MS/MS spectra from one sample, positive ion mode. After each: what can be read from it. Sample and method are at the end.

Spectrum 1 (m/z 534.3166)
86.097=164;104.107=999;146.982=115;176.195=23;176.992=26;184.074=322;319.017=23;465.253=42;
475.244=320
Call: Tentatively the lipid LPC 16:0;O (C24H50NO8P, [M+Na]+). Estimated probability 0.96. Eluted at 5.0 min.
Annotated peaks: m/z 475.244 C21H41NaO8P+ (C3H9N lost); m/z 146.982 C2H5NaO4P+; m/z 104.107 C5H14NO+; m/z 86.097 C5H12N+

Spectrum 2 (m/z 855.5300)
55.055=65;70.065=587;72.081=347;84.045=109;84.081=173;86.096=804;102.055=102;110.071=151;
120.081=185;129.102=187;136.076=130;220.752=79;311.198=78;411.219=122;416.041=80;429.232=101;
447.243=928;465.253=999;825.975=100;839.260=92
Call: Fragments with one fitting formula: 136.076 C8H10NO+, 129.102 C6H13N2O+, 120.081 C8H10N+, 110.071 C5H8N3+, 102.055 C4H8NO2+, 86.096 C5H12N+, 84.081 C5H10N+, 84.045 C4H6NO+, 72.081 C4H10N+, 70.065 C4H8N+, 55.055 C4H7+. Commonly read as 120.081 (phenylalanine immonium), 110.071 (histidine immonium), 86.096 (leucine or isoleucine immonium), though other structures fit. Eluted at 5.0 min.

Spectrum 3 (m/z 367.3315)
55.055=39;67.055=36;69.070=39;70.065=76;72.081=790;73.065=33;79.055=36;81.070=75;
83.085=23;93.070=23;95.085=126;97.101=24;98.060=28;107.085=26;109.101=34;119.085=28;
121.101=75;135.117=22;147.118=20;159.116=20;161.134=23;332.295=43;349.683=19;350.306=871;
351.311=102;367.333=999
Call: Tentatively the lipid FA 18:2;O amide of putrescine (C22H42N2O2, [M+H]+). Estimated probability 0.71. Eluted at 4.8 min.
Annotated peaks: m/z 367.333 C22H43N2O2+ (precursor); m/z 350.306 C22H40NO2+ (NH3 lost); m/z 332.295 C22H38NO+ (H2O + NH3 lost); m/z 121.101 C9H13+; m/z 95.085 C7H11+; m/z 81.070 C6H9+; m/z 79.055 C6H7+; m/z 72.081 C4H10N+; m/z 70.065 C4H8N+; m/z 69.070 C5H9+; m/z 67.055 C5H7+; m/z 55.055 C4H7+

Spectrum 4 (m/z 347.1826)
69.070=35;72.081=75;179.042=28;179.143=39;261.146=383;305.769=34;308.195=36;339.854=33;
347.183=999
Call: Best ion formula, uncertain: C18H28NaO5+. Estimated probability 0.72. Eluted at 4.8 min.
Annotated peaks: m/z 347.183 C18H28NaO5+ (precursor); m/z 261.146 C14H22NaO3+ (C4H6O2 lost); m/z 179.143 C12H19O+ (C6H9NaO4 lost); m/z 69.070 C5H9+

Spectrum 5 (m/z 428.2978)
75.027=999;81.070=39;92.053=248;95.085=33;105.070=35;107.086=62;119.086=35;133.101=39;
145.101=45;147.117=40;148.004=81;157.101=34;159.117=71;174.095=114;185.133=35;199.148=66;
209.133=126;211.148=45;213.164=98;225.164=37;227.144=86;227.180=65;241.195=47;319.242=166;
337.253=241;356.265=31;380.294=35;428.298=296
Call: Best ion formula, uncertain: C27H42NOS+. Estimated probability 0.51. Eluted at 5.0 min.
Candidates for C27H45NO3S [M+H-2H2O]+, with the chance of each: CSCCNC(=O)CCC(C)C1CCC2C3C=CC4CC(O)CCC4(C)C3CC(O)C12C (in silico), p=19%; other, p=81%
Annotated peaks: m/z 428.298 C27H42NOS+ (precursor); m/z 337.253 C24H33O+ (C3H9NS lost); m/z 319.242 C24H31+ (C3H11NOS lost); m/z 241.195 C18H25+ (C9H17NOS lost); m/z 227.180 C17H23+; m/z 227.144 C16H19O+; m/z 213.164 C16H21+; m/z 211.148 C16H19+; m/z 209.133 C16H17+; m/z 199.148 C15H19+; m/z 174.095 C8H16NOS+; m/z 159.117 C12H15+; m/z 145.101 C11H13+; m/z 107.086 C8H11+; m/z 92.053 C3H10NS+; m/z 75.027 C3H7S+

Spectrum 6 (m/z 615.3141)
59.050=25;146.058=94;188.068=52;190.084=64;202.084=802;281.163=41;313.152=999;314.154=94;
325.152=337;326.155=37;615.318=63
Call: Likely Urobilinogen, CCC1=C(C)C(Cc2[nH]c(Cc3[nH]c(CC4NC(=O)C(C)=C4CC)c(C)c3CCC(=O)O)c(CCC(=O)O)c2C)NC1=O (C33H44N4O6, [M+Na]+). Likely class: Tetrapyrroles and derivatives. Estimated probability 0.74. Eluted at 5.0 min.
Candidates for C33H44N4O6 [M+Na]+, with the chance of each: Urobilinogen, CCC1=C(C)C(Cc2[nH]c(Cc3[nH]c(CC4NC(=O)C(C)=C4CC)c(C)c3CCC(=O)O)c(CCC(=O)O)c2C)NC1=O, p=74%; CCC1=C(C)C(Cc2[nH]c(Cc3[nH]c(CC4NC(=O)C(CC)=C4C)c(C)c3CCC(=O)O)c(CCC(=O)O)c2C)NC1=O, p=8%; other, p=18%
Annotated peaks: m/z 615.318 C33H44N4NaO6+ (precursor); m/z 281.163 C16H22N2NaO+; m/z 202.084 C10H13NNaO2+; m/z 190.084 C9H13NNaO2+; m/z 188.068 C9H11NNaO2+; m/z 146.058 C7H9NNaO+

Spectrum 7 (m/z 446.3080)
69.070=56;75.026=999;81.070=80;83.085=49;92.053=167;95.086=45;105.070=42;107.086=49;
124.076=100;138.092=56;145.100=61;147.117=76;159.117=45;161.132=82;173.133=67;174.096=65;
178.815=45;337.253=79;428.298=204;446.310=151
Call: Best ion formula, uncertain: C27H44NO2S+. Estimated probability 0.51. Eluted at 4.7 min.
Candidates for C27H45NO3S [M+H-H2O]+, with the chance of each: CSCCNC(=O)CCC(C)C1CCC2C3C(=O)CC4CC(O)CCC4(C)C3CCC12C (in silico), p=14%; other, p=86%
Annotated peaks: m/z 446.310 C27H44NO2S+ (precursor); m/z 428.298 C27H42NOS+ (H2O lost); m/z 337.253 C24H33O+ (C3H11NOS lost); m/z 174.096 C8H16NOS+; m/z 173.133 C13H17+; m/z 161.132 C12H17+; m/z 159.117 C12H15+; m/z 147.117 C11H15+; m/z 145.100 C11H13+; m/z 138.092 C8H12NO+; m/z 124.076 C7H10NO+; m/z 107.086 C8H11+; m/z 105.070 C8H9+; m/z 95.086 C7H11+; m/z 92.053 C3H10NS+; m/z 83.085 C6H11+; m/z 81.070 C6H9+; m/z 75.026 C3H7S+; m/z 69.070 C5H9+

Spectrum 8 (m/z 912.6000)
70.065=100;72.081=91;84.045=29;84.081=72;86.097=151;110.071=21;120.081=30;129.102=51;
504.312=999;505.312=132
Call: Fragments with one fitting formula: 129.102 C6H13N2O+, 86.097 C5H12N+, 84.081 C5H10N+, 72.081 C4H10N+, 70.065 C4H8N+. Commonly read as 86.097 (leucine or isoleucine immonium), though other structures fit. Eluted at 5.0 min.

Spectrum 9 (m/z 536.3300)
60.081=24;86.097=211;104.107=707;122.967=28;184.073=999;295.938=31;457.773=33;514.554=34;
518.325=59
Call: Fragments with one fitting formula: 104.107 C5H14NO+, 86.097 C5H12N+. Commonly read as 104.107 (choline), though other structures fit. Eluted at 5.0 min.

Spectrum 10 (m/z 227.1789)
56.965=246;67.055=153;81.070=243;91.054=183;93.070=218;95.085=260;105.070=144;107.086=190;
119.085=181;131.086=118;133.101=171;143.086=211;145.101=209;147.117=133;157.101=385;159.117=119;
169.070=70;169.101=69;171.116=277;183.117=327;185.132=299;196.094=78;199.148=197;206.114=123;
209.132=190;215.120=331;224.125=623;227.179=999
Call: Best ion formula, uncertain: C17H23+. Estimated probability 0.65. Eluted at 5.0 min.
Annotated peaks: m/z 227.179 C17H23+ (precursor); m/z 199.148 C15H19+ (C2H4 lost); m/z 185.132 C14H17+ (C3H6 lost); m/z 183.117 C14H15+ (C3H8 lost); m/z 171.116 C13H15+ (C4H8 lost); m/z 169.101 C13H13+ (C4H10 lost); m/z 159.117 C12H15+ (C5H8 lost); m/z 157.101 C12H13+ (C5H10 lost); m/z 147.117 C11H15+ (C6H8 lost); m/z 145.101 C11H13+ (C6H10 lost); m/z 143.086 C11H11+ (C6H12 lost); m/z 133.101 C10H13+ (C7H10 lost); m/z 131.086 C10H11+ (C7H12 lost); m/z 119.085 C9H11+ (C8H12 lost); m/z 107.086 C8H11+ (C9H12 lost); m/z 105.070 C8H9+ (C9H14 lost); m/z 95.085 C7H11+ (C10H12 lost); m/z 93.070 C7H9+ (C10H14 lost); m/z 91.054 C7H7+ (C10H16 lost); m/z 81.070 C6H9+ (C11H14 lost); m/z 67.055 C5H7+ (C12H16 lost)

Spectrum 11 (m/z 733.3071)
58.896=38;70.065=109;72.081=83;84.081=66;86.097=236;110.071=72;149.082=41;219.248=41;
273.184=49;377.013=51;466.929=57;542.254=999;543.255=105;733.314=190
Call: Fragments with one fitting formula: 110.071 C5H8N3+, 86.097 C5H12N+, 84.081 C5H10N+, 72.081 C4H10N+, 70.065 C4H8N+. Commonly read as 86.097 (leucine or isoleucine immonium), though other structures fit. Tentative formulas, best first: C39H49N4O6S2+ (85% of fragment height). Eluted at 4.9 min.

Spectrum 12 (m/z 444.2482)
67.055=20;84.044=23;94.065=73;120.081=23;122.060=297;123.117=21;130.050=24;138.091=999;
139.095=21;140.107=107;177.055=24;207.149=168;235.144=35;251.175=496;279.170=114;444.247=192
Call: Tentative formulas, best first: C24H34N3O5+ (92% of fragment height). If right, neutral C24H33N3O5, [M+H]+. Assuming C24H34N3O5+: peaks explained: 279.170 C15H23N2O3+, 251.175 C14H23N2O2+, 207.149 C12H19N2O+, 140.107 C8H14NO+, 138.091 C8H12NO+, 122.060 C7H8NO+, 94.065 C6H8N+. Eluted at 4.6 min.

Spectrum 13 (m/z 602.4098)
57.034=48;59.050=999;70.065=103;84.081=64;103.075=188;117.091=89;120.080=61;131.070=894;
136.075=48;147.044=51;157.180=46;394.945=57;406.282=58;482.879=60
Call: Tentative formulas, best first: C28H60NO12+ (82% of fragment height). Assuming C28H60NO12+: fragments: 147.044 C9H7O2+, 131.070 C6H11O3+, 117.091 C6H13O2+, 103.075 C5H11O2+, 59.050 C3H7O+, 57.034 C3H5O+. Eluted at 4.7 min.

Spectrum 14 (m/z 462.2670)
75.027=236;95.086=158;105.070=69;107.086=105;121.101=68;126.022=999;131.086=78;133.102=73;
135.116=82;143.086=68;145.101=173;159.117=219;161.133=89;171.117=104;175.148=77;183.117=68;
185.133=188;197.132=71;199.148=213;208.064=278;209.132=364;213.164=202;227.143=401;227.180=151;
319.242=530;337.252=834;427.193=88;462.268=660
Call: Best ion formula, uncertain: C26H40NO4S+. Estimated probability 0.64. Eluted at 5.0 min.
Annotated peaks: m/z 462.268 C26H40NO4S+ (precursor); m/z 337.252 C24H33O+ (C2H7NO3S lost); m/z 319.242 C24H31+ (C2H9NO4S lost); m/z 227.180 C17H23+; m/z 227.143 C16H19O+; m/z 213.164 C16H21+; m/z 209.132 C16H17+; m/z 208.064 C7H14NO4S+; m/z 199.148 C15H19+; m/z 197.132 C15H17+; m/z 185.133 C14H17+; m/z 183.117 C14H15+; m/z 175.148 C13H19+; m/z 171.117 C13H15+; m/z 161.133 C12H17+; m/z 159.117 C12H15+; m/z 145.101 C11H13+; m/z 143.086 C11H11+; m/z 135.116 C10H15+; m/z 133.102 C10H13+; m/z 131.086 C10H11+; m/z 126.022 C2H8NO3S+; m/z 121.101 C9H13+; m/z 107.086 C8H11+; m/z 105.070 C8H9+; m/z 95.086 C7H11+; m/z 75.027 C3H7S+

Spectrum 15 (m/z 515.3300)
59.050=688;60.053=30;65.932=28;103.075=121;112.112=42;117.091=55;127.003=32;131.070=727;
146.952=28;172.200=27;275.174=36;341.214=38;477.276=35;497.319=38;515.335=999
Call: Fragments with one fitting formula: 131.070 C6H11O3+, 117.091 C6H13O2+, 112.112 C7H14N+, 103.075 C5H11O2+, 59.050 C3H7O+. Tentative formulas, best first: C24H48N2NaO8+ (74% of fragment height). Eluted at 4.7 min.

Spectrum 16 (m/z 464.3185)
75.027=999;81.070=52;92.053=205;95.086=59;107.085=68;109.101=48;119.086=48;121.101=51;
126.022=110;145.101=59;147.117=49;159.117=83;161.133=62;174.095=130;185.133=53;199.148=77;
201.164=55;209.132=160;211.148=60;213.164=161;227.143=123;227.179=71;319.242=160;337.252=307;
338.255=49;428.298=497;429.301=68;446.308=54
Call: [M+H-H2O]+ of C27H47NO4S; best candidate, uncertain: CSCCNC(=O)CCC(C)C1CCC2C3C(O)CC4CC(O)CCC4(C)C3CC(O)C12C. Likely class: Steroids and steroid derivatives. Estimated probability 0.58. Eluted at 5.0 min.
Candidates for C27H47NO4S [M+H-H2O]+, with the chance of each: CSCCNC(=O)CCC(C)C1CCC2C3C(O)CC4CC(O)CCC4(C)C3CC(O)C12C, p=58%; CSCCNC(=O)CCC(C)C1CCC2C3C(O)C(O)C4CC(O)CCC4(C)C3CCC12C, p=9%; other, p=33%
Annotated peaks: m/z 446.308 C27H44NO2S+ (H2O lost); m/z 428.298 C27H42NOS+ (2 H2O lost); m/z 337.252 C24H33O+ (C3H13NO2S lost); m/z 319.242 C24H31+ (C3H15NO3S lost); m/z 227.179 C17H23+; m/z 227.143 C16H19O+; m/z 213.164 C16H21+; m/z 211.148 C16H19+; m/z 209.132 C16H17+; m/z 201.164 C15H21+; m/z 199.148 C15H19+; m/z 185.133 C14H17+; m/z 174.095 C8H16NOS+; m/z 161.133 C12H17+; m/z 159.117 C12H15+; m/z 147.117 C11H15+; m/z 145.101 C11H13+; m/z 126.022 C2H8NO3S+; m/z 121.101 C9H13+; m/z 119.086 C9H11+; m/z 109.101 C8H13+; m/z 107.085 C8H11+; m/z 95.086 C7H11+; m/z 92.053 C3H10NS+; m/z 81.070 C6H9+; m/z 75.027 C3H7S+

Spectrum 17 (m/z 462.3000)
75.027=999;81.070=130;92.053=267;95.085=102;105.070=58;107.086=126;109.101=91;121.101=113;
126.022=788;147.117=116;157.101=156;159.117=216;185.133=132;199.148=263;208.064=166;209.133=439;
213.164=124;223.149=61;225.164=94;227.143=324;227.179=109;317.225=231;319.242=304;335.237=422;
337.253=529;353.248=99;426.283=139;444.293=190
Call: Fragments with one fitting formula: 159.117 C12H15+, 157.101 C12H13+, 147.117 C11H15+, 121.101 C9H13+, 109.101 C8H13+, 107.086 C8H11+, 105.070 C8H9+, 95.085 C7H11+, 81.070 C6H9+. Eluted at 4.7 min.

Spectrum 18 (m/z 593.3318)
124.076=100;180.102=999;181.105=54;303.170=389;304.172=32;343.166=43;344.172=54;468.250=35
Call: Likely Urobilinogen, CCC1=C(C)C(Cc2[nH]c(Cc3[nH]c(CC4NC(=O)C(C)=C4CC)c(C)c3CCC(=O)O)c(CCC(=O)O)c2C)NC1=O (C33H44N4O6, [M+H]+). Likely class: Tetrapyrroles and derivatives. Estimated probability 0.70. Eluted at 5.0 min.
Candidates for C33H44N4O6 [M+H]+, with the chance of each: Urobilinogen, CCC1=C(C)C(Cc2[nH]c(Cc3[nH]c(CC4NC(=O)C(C)=C4CC)c(C)c3CCC(=O)O)c(CCC(=O)O)c2C)NC1=O, p=70%; CCC1=C(C)C(Cc2[nH]c(Cc3[nH]c(CC4NC(=O)C(CC)=C4C)c(C)c3CCC(=O)O)c(CCC(=O)O)c2C)NC1=O, p=6%; other, p=24%
Annotated peaks: m/z 343.166 C19H23N2O4+; m/z 303.170 C17H23N2O3+; m/z 180.102 C10H14NO2+; m/z 124.076 C7H10NO+

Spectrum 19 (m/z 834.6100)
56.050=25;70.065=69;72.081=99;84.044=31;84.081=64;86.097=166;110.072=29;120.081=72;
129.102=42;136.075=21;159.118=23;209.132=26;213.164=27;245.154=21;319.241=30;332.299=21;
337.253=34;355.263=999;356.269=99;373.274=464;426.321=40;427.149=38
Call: Best ion formula, uncertain: C48H84NO10+. Another ion of the same compound would help confirm this. Estimated probability 0.84. Eluted at 4.9 min.
Annotated peaks: m/z 426.321 C24H44NO5+; m/z 373.274 C24H37O3+; m/z 355.263 C24H35O2+; m/z 120.081 C8H10N+; m/z 86.097 C5H12N+; m/z 84.081 C5H10N+; m/z 72.081 C4H10N+; m/z 70.065 C4H8N+

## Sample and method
Organism: Mus musculus
Acquired on: Q Exactive
This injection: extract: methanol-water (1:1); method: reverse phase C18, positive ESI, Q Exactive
Study: ABX 3D Mouse Plates 1-16
Accession: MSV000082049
